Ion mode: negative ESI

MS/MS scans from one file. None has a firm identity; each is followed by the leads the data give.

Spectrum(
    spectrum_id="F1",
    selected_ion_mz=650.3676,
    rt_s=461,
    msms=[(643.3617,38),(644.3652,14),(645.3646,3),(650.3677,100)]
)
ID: The ion is C31H57NO11P-. This scan alone may not settle the call.

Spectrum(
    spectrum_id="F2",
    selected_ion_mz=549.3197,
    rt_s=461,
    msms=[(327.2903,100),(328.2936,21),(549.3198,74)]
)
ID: A weak lead: PA 24:1;O, C27H51O9P, [M-H]-. This scan alone may not settle the call.
Peak assignments: 327.2903 = C20H39O3- | 549.3198 = C27H50O9P- (precursor)

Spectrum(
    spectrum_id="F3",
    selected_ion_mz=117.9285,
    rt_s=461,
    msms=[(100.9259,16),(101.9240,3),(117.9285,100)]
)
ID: Reads as inorganic or metal-containing ion. This scan alone may not settle the call.

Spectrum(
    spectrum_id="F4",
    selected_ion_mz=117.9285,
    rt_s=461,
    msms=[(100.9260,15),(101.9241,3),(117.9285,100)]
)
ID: Reads as inorganic or metal-containing ion. This scan alone may not settle the call.

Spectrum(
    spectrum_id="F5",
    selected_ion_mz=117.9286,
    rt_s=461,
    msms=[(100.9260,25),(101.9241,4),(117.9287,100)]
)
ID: Reads as inorganic or metal-containing ion. This scan alone may not settle the call.

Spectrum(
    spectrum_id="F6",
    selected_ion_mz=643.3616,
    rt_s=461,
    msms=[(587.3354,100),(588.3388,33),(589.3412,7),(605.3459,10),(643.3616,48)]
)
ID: C33H56O10P-; most likely C33H57O10P as [M-H]-. No structure assigned. Likely class: Glycerophospholipids. This scan alone may not settle the call.
Peak assignments: 587.3354 = C30H52O9P- loss of C3H4O | 605.3459 = C30H54O10P- loss of C3H2 | 643.3616 = C33H56O10P- (precursor)

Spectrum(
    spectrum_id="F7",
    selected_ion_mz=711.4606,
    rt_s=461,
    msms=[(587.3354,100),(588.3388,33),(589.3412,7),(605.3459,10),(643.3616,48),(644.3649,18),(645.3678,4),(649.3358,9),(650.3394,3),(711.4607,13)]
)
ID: [M-H]- of PA 36:4;O, C39H69O9P. This scan alone may not settle the call.
Peak assignments: 587.3354 = C30H52O9P- loss of C9H16 | 711.4607 = C39H68O9P- (precursor)

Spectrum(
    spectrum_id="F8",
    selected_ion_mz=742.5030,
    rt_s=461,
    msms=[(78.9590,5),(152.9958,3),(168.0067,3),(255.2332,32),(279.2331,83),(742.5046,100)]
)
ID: Ion formula probably C40H73NO9P-. Likely class: Glycerophospholipids.
Peak assignments: 78.9590 = O3P- | 255.2332 = C16H31O2- | 279.2331 = C18H31O2- | 742.5046 = C40H73NO9P- (precursor)

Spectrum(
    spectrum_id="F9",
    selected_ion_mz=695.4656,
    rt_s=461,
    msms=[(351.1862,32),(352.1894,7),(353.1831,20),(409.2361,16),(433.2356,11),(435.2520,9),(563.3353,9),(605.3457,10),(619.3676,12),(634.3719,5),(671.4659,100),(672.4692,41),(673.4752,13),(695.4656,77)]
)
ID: The ion is C39H68O8P-. This scan alone may not settle the call.

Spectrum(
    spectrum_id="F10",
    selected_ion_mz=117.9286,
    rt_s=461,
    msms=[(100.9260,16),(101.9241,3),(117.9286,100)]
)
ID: Reads as inorganic or metal-containing ion. This scan alone may not settle the call.

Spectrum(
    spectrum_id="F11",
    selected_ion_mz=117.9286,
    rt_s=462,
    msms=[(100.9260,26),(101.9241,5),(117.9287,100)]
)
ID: Reads as inorganic or metal-containing ion. This scan alone may not settle the call.

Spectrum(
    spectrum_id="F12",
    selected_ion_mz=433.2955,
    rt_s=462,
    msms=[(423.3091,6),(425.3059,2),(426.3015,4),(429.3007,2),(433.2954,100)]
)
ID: Ion formula probably C26H41O5-.

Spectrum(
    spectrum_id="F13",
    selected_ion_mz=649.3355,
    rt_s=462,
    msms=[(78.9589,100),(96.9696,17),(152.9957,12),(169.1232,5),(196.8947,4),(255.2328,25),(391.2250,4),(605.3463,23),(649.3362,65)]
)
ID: A weak lead: PA 28:3;O4, C31H55O12P, [M-H]-.
Peak assignments: 78.9589 = O3P- | 96.9696 = H2O4P- | 152.9957 = C3H6O5P- | 169.1232 = C10H17O2- | 255.2328 = C16H31O2- | 605.3463 = C30H54O10P- loss of CO2 | 649.3362 = C31H54O12P- (precursor)

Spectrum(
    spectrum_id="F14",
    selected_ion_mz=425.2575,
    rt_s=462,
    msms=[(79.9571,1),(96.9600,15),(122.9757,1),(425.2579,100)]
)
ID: Tentatively 2-[2-(2-tetradecoxyethoxy)ethoxy]ethyl hydrogen sulfate, CCCCCCCCCCCCCCOCCOCCOCCOS(=O)(=O)O or a related isomer (C20H42O7S, [M-H]-). Likely class: Organic sulfuric acids and derivatives.
Candidates for C20H42O7S [M-H]-, with the chance of each: 2-[2-(2-tetradecoxyethoxy)ethoxy]ethyl hydrogen sulfate, CCCCCCCCCCCCCCOCCOCCOCCOS(=O)(=O)O 0.51 | other 0.49
Peak assignments: 96.9600 = HO4S- | 122.9757 = C2H3O4S- | 425.2579 = C20H41O7S- (precursor)

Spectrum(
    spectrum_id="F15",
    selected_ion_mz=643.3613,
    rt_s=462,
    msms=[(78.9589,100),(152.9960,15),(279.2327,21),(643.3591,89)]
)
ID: C33H56O10P-; most likely C33H57O10P as [M-H]-. No structure assigned. Likely class: Glycerophospholipids. This scan alone may not settle the call.
Peak assignments: 78.9589 = O3P- | 152.9960 = C3H6O5P- | 279.2327 = C18H31O2- | 643.3591 = C33H56O10P- (precursor)

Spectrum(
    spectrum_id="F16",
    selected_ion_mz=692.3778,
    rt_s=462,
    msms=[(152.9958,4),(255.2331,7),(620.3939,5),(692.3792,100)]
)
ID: A weak lead: PS 27:2;O2, C33H60NO12P, [M-H]-.
Peak assignments: 152.9958 = C3H6O5P- | 255.2331 = C16H31O2- | 620.3939 = C31H59NO9P- loss of C2O3 | 692.3792 = C33H59NO12P- (precursor)

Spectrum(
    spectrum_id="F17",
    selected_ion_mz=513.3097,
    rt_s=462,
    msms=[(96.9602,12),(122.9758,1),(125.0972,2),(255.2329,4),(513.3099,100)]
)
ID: Ion formula probably C24H49O9S-.
Candidates for C24H50O9S [M-H]-, with the chance of each: CCCCCCCCCCCCCCOCCOCCOCCOCCOCCOS(=O)(=O)O 0.26 | other 0.74
Peak assignments: 96.9602 = HO4S- | 122.9758 = C2H3O4S- | 125.0972 = C8H13O- | 255.2329 = C16H31O2- | 513.3099 = C24H49O9S- (precursor)

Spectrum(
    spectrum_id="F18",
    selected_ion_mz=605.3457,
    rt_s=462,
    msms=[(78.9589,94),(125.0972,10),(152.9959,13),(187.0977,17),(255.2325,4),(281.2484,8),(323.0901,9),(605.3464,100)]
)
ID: A weak lead: PA 27:2;O2, C30H55O10P, [M-H]-.
Peak assignments: 78.9589 = O3P- | 125.0972 = C8H13O- | 152.9959 = C3H6O5P- | 187.0977 = C9H15O4- | 255.2325 = C16H31O2- | 281.2484 = C18H33O2- | 323.0901 = C12H20O8P- | 605.3464 = C30H54O10P- (precursor)

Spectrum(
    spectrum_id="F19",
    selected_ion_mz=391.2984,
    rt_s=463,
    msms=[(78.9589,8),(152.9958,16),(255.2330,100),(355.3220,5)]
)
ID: C22H44ClO3-; most likely C22H44O3 as [M+Cl]-. No structure assigned. Another ion of the same compound would help confirm this.
Peak assignments: 78.9589 = CClO2- | 255.2330 = C16H31O2- loss of C6H13ClO | 355.3220 = C22H43O3- loss of HCl

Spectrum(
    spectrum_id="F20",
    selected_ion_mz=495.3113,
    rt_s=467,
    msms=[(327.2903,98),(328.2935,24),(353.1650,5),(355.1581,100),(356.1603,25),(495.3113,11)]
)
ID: The ion is C31H43O5-. This scan alone may not settle the call.

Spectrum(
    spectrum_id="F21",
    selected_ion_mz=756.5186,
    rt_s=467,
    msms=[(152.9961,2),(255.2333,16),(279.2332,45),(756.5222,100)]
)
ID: C41H75NO9P-; most likely C41H76NO9P as [M-H]-. No structure assigned. Likely class: Glycerophospholipids.
Candidates for C41H76NO9P [M-H]-, with the chance of each: CCCCCC=CCC=CCCCCCCCC(=O)OC(COC(=O)CCCCCCCCCCCCCCC)COP(=O)(O)OCCNC(C)=O (in silico) 0.05 | CCCCCCC=CC=CCCCCCCCC(=O)OCC(COP(=O)(O)OCCNC(=O)CCCCCCCCCCCCCCC)OC(C)=O 0.04 | CCCCCC=CCC=CCCCCCCCC(=O)OCC(COP(=O)(O)OCCNC(C)=O)OC(=O)CCCCCCCCCCCCCCC (in silico) 0.03 | CCCCCC=CCC=CCCCCCCCC(=O)OC(COC(C)=O)COP(=O)(O)OCCNC(=O)CCCCCCCCCCCCCCC 0.03 | other 0.85
Peak assignments: 152.9961 = C3H6O5P- | 255.2333 = C16H31O2- | 279.2332 = C18H31O2- | 756.5222 = C41H75NO9P- (precursor)

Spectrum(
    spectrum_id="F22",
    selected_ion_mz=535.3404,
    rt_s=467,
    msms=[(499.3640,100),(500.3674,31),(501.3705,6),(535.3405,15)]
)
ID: Ion formula probably C28H52ClO7-.
Peak assignments: 499.3640 = C28H51O7- loss of HCl | 535.3405 = C28H52ClO7- (precursor)

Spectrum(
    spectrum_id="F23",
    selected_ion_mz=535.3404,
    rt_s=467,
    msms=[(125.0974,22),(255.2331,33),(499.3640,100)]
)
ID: Ion formula probably C28H52ClO7-.
Peak assignments: 125.0974 = C8H13O- | 255.2331 = C16H31O2- | 499.3640 = C28H51O7- loss of HCl

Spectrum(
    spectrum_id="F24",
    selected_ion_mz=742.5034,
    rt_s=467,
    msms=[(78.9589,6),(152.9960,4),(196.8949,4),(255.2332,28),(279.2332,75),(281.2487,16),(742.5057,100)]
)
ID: C40H73NO9P-; most likely C40H74NO9P as [M-H]-. No structure assigned. Likely class: Glycerophospholipids.
Candidates for C40H74NO9P [M-H]-, with the chance of each: CCCCCC=CCC=CCCCCCCCC(=O)OC(COC(=O)CCCCCCCCCCCCCCC)COP(=O)(O)OCCNC=O (in silico) 0.06 | CCCCCC=CCC=CCCCCCCCC(=O)OC(COC(=O)CCCCCCCCCCCCCCC)COP(=O)(O)OCC(N)C=O (in silico) 0.03 | other 0.91
Peak assignments: 78.9589 = O3P- | 152.9960 = C3H6O5P- | 255.2332 = C16H31O2- | 279.2332 = C18H31O2- | 281.2487 = C18H33O2- | 742.5057 = C40H73NO9P- (precursor)

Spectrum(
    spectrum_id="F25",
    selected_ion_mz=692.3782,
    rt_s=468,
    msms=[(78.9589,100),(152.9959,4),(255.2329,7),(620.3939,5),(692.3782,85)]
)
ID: C33H59NO12P-; most likely C33H60NO12P as [M-H]-. No structure assigned. Likely class: Glycerophospholipids.
Peak assignments: 78.9589 = O3P- | 255.2329 = C16H31O2- | 620.3939 = C31H59NO9P- loss of C2O3 | 692.3782 = C33H59NO12P- (precursor)

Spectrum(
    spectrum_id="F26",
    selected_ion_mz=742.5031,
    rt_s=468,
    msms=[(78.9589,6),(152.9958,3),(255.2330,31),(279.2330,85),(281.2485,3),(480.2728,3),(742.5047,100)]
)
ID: C40H73NO9P-; most likely C40H74NO9P as [M-H]-. No structure assigned. Likely class: Glycerophospholipids.
Candidates for C40H74NO9P [M-H]-, with the chance of each: CCCCCC=CCC=CCCCCCCCC(=O)OC(COC(=O)CCCCCCCCCCCCCCC)COP(=O)(O)OCCNC=O (in silico) 0.06 | CCCCCC=CCC=CCCCCCCCC(=O)OC(COC(=O)CCCCCCCCCCCCCCC)COP(=O)(O)OCC(N)C=O (in silico) 0.03 | other 0.91
Peak assignments: 78.9589 = O3P- | 152.9958 = C3H6O5P- | 255.2330 = C16H31O2- | 279.2330 = C18H31O2- | 742.5047 = C40H73NO9P- (precursor)

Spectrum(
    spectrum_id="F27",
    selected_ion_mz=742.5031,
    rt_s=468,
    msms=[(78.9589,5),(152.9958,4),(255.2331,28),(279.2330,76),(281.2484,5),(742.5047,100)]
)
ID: C40H73NO9P-; most likely C40H74NO9P as [M-H]-. No structure assigned.
Candidates for C40H74NO9P [M-H]-, with the chance of each: CCCCCC=CCC=CCCCCCCCC(=O)OC(COC(=O)CCCCCCCCCCCCCCC)COP(=O)(O)OCCNC=O (in silico) 0.06 | CCCCCC=CCC=CCCCCCCCC(=O)OC(COC(=O)CCCCCCCCCCCCCCC)COP(=O)(O)OCC(N)C=O (in silico) 0.03 | other 0.91
Peak assignments: 78.9589 = O3P- | 152.9958 = C3H6O5P- | 255.2331 = C16H31O2- | 279.2330 = C18H31O2- | 281.2484 = C18H33O2- | 742.5047 = C40H73NO9P- (precursor)

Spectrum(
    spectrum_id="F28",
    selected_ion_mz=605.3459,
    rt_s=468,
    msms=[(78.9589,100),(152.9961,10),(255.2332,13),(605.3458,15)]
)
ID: A weak lead: PA 27:2;O2, C30H55O10P, [M-H]-.
Peak assignments: 78.9589 = O3P- | 152.9961 = C3H6O5P- | 255.2332 = C16H31O2- | 605.3458 = C30H54O10P- (precursor)

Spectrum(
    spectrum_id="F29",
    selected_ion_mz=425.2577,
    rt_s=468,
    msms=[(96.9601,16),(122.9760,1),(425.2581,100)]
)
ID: Tentatively 2-[2-(2-tetradecoxyethoxy)ethoxy]ethyl hydrogen sulfate, CCCCCCCCCCCCCCOCCOCCOCCOS(=O)(=O)O or a related isomer (C20H42O7S, [M-H]-). Likely class: Organic sulfuric acids and derivatives.
Candidates for C20H42O7S [M-H]-, with the chance of each: 2-[2-(2-tetradecoxyethoxy)ethoxy]ethyl hydrogen sulfate, CCCCCCCCCCCCCCOCCOCCOCCOS(=O)(=O)O 0.51 | other 0.49
Peak assignments: 96.9601 = HO4S- | 122.9760 = C2H3O4S- | 425.2581 = C20H41O7S- (precursor)
